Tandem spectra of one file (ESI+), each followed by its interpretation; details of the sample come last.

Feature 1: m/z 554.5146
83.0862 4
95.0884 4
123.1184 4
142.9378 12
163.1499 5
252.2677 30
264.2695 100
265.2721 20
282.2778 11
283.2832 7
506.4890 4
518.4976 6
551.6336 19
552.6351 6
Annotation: Ion formula probably C34H68NO4+. This ion alone may not settle the call. RT = 10.5 min.
Annotated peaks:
  m/z 264.2695 C18H34N+
  m/z 83.0862 C6H11+

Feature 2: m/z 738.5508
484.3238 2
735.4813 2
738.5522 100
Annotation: Ion formula C40H77NNaO9+; adduct and structure open. This ion alone may not settle the call. RT = 9.8 min

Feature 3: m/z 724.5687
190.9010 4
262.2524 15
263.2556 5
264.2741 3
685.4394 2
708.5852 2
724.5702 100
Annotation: Ion formula C40H79NNaO8+; adduct and structure open. This ion alone may not settle the call. RT = 10.1 min

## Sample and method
Sample origin: Homo sapiens
MS platform: maXis
Treatment: after probiotic supplement
Material: vaginal swab
Clinical group: pregnant
Method: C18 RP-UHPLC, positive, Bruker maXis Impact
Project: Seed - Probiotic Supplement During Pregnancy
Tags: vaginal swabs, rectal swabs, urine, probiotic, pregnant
